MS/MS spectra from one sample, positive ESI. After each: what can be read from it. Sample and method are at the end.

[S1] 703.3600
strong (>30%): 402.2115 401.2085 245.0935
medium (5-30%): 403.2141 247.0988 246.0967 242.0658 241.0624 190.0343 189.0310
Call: Best ion formula, uncertain: C35H59O10P2+. What was isolated is the M+2 isotope of that ion. Observed at 8.5 min.

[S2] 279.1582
strong (>30%): 149.0230 [C8H5O3+ loss of C8H18O]
medium (5-30%): 123.1164 [C9H15+ loss of C7H8O4] 95.0852 [C7H11+ loss of C9H12O4]
Call: [M+H]+ of C16H22O4; a weak lead is Dibutyl phthalate, CCCCOC(=O)c1ccccc1C(=O)OCCCC or something close to it. Observed at 7.9 min.
Chance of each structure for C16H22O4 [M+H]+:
- 0.51 Dibutyl phthalate, CCCCOC(=O)c1ccccc1C(=O)OCCCC
- 0.07 Diisobutyl phthalate, CC(C)COC(=O)c1ccccc1C(=O)OCC(C)C
- 0.05 MEHP, CCCCC(CC)COC(=O)c1ccccc1C(=O)O
- 0.37 other

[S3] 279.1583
strong (>30%): 149.0231 [C8H5O3+ loss of C8H18O]
Call: Ion C16H23O4+, likely [M+H]+ of C16H22O4; structure open. Likely class: Benzene and substituted derivatives. Observed at 9.8 min.
Chance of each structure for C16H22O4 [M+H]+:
- 0.27 Dibutyl phthalate, CCCCOC(=O)c1ccccc1C(=O)OCCCC
- 0.07 Diisobutyl phthalate, CC(C)COC(=O)c1ccccc1C(=O)OCC(C)C
- 0.06 Octyl hydrogen phthalate, CCCCCCCCOC(=O)c1ccccc1C(=O)O
- 0.60 other

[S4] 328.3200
strong (>30%): 328.3209 [C20H42NO2+ precursor] 311.2942 [C20H39O2+ loss of NH3]
medium (5-30%): 310.3103 [C20H40NO+ loss of H2O] 267.2681 [C18H35O+ loss of C2H7NO] 123.1167 [C9H15+] 109.1010 [C8H13+] 97.1009 [C7H13+] 95.0852 [C7H11+]
weak (<5%): 111.1167 [C8H15+]
Call: Likely NAE 18:0, CCCCCCCCCCCCCCCCCC(=O)NCCO or a close isomer (C20H41NO2, [M+H]+). Observed at 10.7 min.
Chance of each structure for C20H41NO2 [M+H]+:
- 0.70 NAE 18:0, CCCCCCCCCCCCCCCCCC(=O)NCCO
- 0.30 other

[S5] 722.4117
strong (>30%): 532.3056 [C33H42NO5+ loss of C9H15N2NaO]
medium (5-30%): 533.2867
Call: Tentatively Antioxidant TH-1790, Cc1cc(C(C)(C)C)c(O)c(C)c1Cn1c(=O)n(Cc2c(C)cc(C(C)(C)C)c(O)c2C)c(=O)n(Cc2c(C)cc(C(C)(C)C)c(O)c2C)c1=O (C42H57N3O6, [M+Na]+). Likely class: Benzene and substituted derivatives. This scan alone may not settle the call. Observed at 10.5 min.
Chance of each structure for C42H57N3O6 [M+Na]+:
- 0.53 Antioxidant TH-1790, Cc1cc(C(C)(C)C)c(O)c(C)c1Cn1c(=O)n(Cc2c(C)cc(C(C)(C)C)c(O)c2C)c(=O)n(Cc2c(C)cc(C(C)(C)C)c(O)c2C)c1=O
- 0.03 CCc1cc(Cn2c(=O)n(Cc3cc(CC)c(O)c(C(C)(C)C)c3)c(=O)n(Cc3cc(CC)c(O)c(C(C)(C)C)c3)c2=O)cc(C(C)(C)C)c1O
- 0.03 CC(C)c1cc(Cn2c(=O)n(Cc3cc(C(C)C)c(O)c(C(C)C)c3)c(=O)n(Cc3cc(C(C)C)c(O)c(C(C)C)c3)c2=O)cc(C(C)C)c1O
- 0.41 other

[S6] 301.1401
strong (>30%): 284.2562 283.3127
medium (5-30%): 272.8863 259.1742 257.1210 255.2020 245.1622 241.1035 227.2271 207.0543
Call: Best ion formula, uncertain: C16H22NaO4+. This scan alone may not settle the call. Observed at 9.2 min.

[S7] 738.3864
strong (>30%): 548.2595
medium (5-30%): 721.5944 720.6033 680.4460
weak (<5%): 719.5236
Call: Best ion formula, uncertain: C42H57KN3O6+. This ion alone may not settle the call. Observed at 10.6 min.

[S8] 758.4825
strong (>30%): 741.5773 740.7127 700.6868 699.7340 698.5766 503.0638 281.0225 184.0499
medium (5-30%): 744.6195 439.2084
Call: Best ion formula, uncertain: C44H64N5O6+. This ion alone may not settle the call. Observed at 10.5 min.

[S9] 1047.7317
strong (>30%): 525.3738 524.3708 184.0732 [C5H15NO4P+] 104.1067 [C5H14NO+]
medium (5-30%): 507.3632 506.3601
weak (<5%): 185.0767
Call: The ion is C52H109N2O14P2+. Observed at 9.0 min.

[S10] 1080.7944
strong (>30%): 133.0856 [C6H13O3+]
medium (5-30%): 177.1118 [C8H17O4+] 131.0698 [C6H11O3+] 117.0907 [C6H13O2+] 111.1166 [C8H15+] 97.1007 [C7H13+]
weak (<5%): 175.0962 [C8H15O4+]
Call: Ion C54H114NO19+, likely [M+NH4]+ of C54H110O19; structure open. Observed at 10.7 min.
Chance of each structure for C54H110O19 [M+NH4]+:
- 0.50 CCCCCCCCCCCCCCCCCCOCCOCCOCCOCCOCCOCCOCCOCCOCCOCCOCCOCCOCCOCCOCCOCCOCCOCCO
- 0.50 other

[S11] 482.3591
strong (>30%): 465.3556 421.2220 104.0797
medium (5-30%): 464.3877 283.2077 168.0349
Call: The ion is C24H53NO6P+. This scan alone may not settle the call. Much of the strong signal is not assigned to this ion. Observed at 8.3 min.

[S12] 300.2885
strong (>30%): 300.2888 [C18H38NO2+ precursor] 283.2625 [C18H35O2+ loss of NH3]
medium (5-30%): 282.2786 [C18H36NO+ loss of H2O] 239.2362 [C16H31O+ loss of C2H7NO] 123.1164 [C9H15+ loss of C9H23NO2] 109.1008 [C8H13+ loss of C10H25NO2] 95.0851 [C7H11+]
weak (<5%): 97.1008 [C7H13+]
Call: Likely Palmitoylethanolamide, CCCCCCCCCCCCCCCC(=O)NCCO or a close isomer (C18H37NO2, [M+H]+). Observed at 8.8 min.
Chance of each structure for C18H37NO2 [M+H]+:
- 0.75 Palmitoylethanolamide, CCCCCCCCCCCCCCCC(=O)NCCO
- 0.04 2-aminoethyl hexadecanoate, CCCCCCCCCCCCCCCC(=O)OCCN
- 0.21 other

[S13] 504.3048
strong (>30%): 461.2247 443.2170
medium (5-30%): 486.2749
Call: Best ion formula, uncertain: C23H48NNaO7P+. This scan alone may not settle the call. Much of the strong signal is not assigned to this ion. Observed at 9.3 min.

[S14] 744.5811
strong (>30%): 133.0856 [C6H13O3+]
medium (5-30%): 177.1118 [C8H17O4+] 117.0906 [C6H13O2+] 111.1165 [C8H15+] 97.1007 [C7H13+]
weak (<5%): 131.0700 [C6H11O3+]
Call: [M+NH4]+ of C38H78O12; a weak lead is CCCCCCCCCCCCCCCCOCCOCCOCCOCCOCCOCCOCCOCCOCCOCCOCCO or something close to it. Likely class: Organooxygen compounds. Observed at 9.7 min.
Chance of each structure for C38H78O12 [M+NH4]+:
- 0.62 CCCCCCCCCCCCCCCCOCCOCCOCCOCCOCCOCCOCCOCCOCCOCCOCCO
- 0.38 other

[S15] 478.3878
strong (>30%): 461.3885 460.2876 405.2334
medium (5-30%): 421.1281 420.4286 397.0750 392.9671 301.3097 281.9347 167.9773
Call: Best ion formula, uncertain: C29H52NO4+. Much of the strong signal is not assigned to this ion. Observed at 11.4 min.

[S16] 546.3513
strong (>30%): 487.2794 [C23H45NaO7P+ loss of C3H9N] 341.3048 [C21H41O3+] 146.9817 [C2H5NaO4P+]
medium (5-30%): 546.3534 [C26H54NNaO7P+ precursor]
Call: Likely the lipid LPC 18:0 (C26H54NO7P, [M+Na]+). Observed at 8.6 min.

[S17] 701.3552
strong (>30%): 401.2084 [C20H34O6P+] 245.0935 [C11H18O4P+]
medium (5-30%): 241.0624 [C11H14O4P+] 189.0310 [C7H10O4P+]
Call: Best ion formula, uncertain: C35H59O10P2+. Observed at 8.6 min.

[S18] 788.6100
strong (>30%): 177.1119 [C8H17O4+] 133.0857 [C6H13O3+]
medium (5-30%): 313.3098 [C20H41O2+] 221.1381 [C10H21O5+] 131.0702 [C6H11O3+] 117.0908 [C6H13O2+] 111.1166 [C8H15+] 97.1008 [C7H13+]
weak (<5%): 175.0963 [C8H15O4+]
Call: [M+NH4]+ of C40H82O13; a weak lead is CCCCCCCCCCCCCCCCOCCOCCOCCOCCOCCOCCOCCOCCOCCOCCOCCOCCO or something close to it. Observed at 9.6 min.
Chance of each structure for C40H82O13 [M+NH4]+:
- 0.58 CCCCCCCCCCCCCCCCOCCOCCOCCOCCOCCOCCOCCOCCOCCOCCOCCOCCO
- 0.04 CCCCCCCCC(CCCCCC)COCCOCCOCCOCCOCCOCCOCCOCCOCCOCCOCCOCCO
- 0.38 other

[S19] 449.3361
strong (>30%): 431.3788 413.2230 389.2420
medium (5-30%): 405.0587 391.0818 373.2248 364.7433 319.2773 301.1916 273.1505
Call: Best ion formula, uncertain: C26H45N2O4+. This scan alone may not settle the call. Much of the strong signal is not assigned to this ion. Observed at 11.4 min.

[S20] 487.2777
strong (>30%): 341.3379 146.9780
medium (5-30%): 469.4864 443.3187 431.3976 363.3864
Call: Best ion formula, uncertain: C23H45NaO7P+. This scan alone may not settle the call. Observed at 9.1 min.

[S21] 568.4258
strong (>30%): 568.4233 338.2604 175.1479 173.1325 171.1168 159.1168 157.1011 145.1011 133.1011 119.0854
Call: Low-mass fragments fit 173.1325 C13H17+, 171.1168 C13H15+, 159.1168 C12H15+, 157.1011 C12H13+, 145.1011 C11H13+, 133.1011 C10H13+, 119.0854 C9H11+. Formula candidates: C36H59NO2P+ (score 0.16, explains 100%). Observed at 11.2 min.

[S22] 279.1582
strong (>30%): 149.0231 [C8H5O3+ loss of C8H18O]
weak (<5%): 109.1007 [C8H13+ loss of C8H10O4]
Call: [M+H]+ of C16H22O4; a weak lead is Dibutyl phthalate, CCCCOC(=O)c1ccccc1C(=O)OCCCC or something close to it. Likely class: Benzene and substituted derivatives. Observed at 8.8 min.
Chance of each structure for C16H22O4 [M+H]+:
- 0.51 Dibutyl phthalate, CCCCOC(=O)c1ccccc1C(=O)OCCCC
- 0.07 Diisobutyl phthalate, CC(C)COC(=O)c1ccccc1C(=O)OCC(C)C
- 0.05 MEHP, CCCCC(CC)COC(=O)c1ccccc1C(=O)O
- 0.37 other

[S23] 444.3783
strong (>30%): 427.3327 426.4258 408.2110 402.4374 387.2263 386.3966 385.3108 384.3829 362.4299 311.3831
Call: Likely siloxane background ion. This scan alone may not settle the call. Observed at 10.3 min.

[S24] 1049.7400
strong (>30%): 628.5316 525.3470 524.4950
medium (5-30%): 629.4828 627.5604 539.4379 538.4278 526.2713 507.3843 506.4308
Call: Best ion formula, uncertain: C52H109N2O14P2+. What was isolated is the M+2 isotope of that ion. Observed at 9.0 min.

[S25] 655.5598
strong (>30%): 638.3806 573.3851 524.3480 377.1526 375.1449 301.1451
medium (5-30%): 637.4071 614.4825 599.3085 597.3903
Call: Best ion formula, uncertain: C38H75N2O6+. This scan alone may not settle the call. Observed at 8.7 min.

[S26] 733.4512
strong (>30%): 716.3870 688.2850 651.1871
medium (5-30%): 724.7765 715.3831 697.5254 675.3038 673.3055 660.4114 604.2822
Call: Unassigned. Observed at 9.9 min.

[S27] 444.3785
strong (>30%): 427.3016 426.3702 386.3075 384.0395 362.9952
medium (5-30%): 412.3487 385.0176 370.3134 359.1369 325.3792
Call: Best ion formula, uncertain: C24H50N3O4+. This scan alone may not settle the call. Observed at 9.7 min.

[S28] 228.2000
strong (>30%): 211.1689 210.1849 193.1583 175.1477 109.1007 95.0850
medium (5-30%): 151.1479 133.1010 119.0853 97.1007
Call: Unknown. Observed at 9.8 min.

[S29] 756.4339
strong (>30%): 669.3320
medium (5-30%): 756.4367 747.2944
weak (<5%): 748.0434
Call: Formula candidates: C35H66NO16+ (score 0.23, explains 42%); C48H58N3O5+ (score 0.08, explains 46%). Observed at 8.3 min.

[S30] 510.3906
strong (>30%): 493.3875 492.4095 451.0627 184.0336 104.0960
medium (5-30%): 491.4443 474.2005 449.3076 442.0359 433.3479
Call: Best ion formula, uncertain: C26H57NO6P+. Observed at 10.0 min.

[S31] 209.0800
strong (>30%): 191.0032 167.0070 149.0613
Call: Ion C11H13O4+, likely [M+H]+ of C11H12O4; structure open. Much of the strong signal is not assigned to this ion. Observed at 9.7 min.

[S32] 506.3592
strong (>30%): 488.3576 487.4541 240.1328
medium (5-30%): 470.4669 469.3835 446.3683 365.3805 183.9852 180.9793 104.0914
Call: Best ion formula, uncertain: C26H53NO6P+. Observed at 8.4 min.

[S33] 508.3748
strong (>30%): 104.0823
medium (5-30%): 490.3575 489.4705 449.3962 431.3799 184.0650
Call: Best ion formula, uncertain: C26H55NO6P+. Observed at 8.4 min.

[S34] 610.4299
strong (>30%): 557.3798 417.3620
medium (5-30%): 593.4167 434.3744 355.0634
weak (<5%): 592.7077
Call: Best ion formula, uncertain: C34H60NO8+. This scan alone may not settle the call. Observed at 9.5 min.

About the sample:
Acquired on: LTQ Velos ETD
Study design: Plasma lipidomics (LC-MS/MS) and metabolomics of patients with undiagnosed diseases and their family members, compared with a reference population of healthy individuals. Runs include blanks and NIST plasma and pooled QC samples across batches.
Method: LC-MS/MS lipidomics, positive mode
Run type: pooled QC
Data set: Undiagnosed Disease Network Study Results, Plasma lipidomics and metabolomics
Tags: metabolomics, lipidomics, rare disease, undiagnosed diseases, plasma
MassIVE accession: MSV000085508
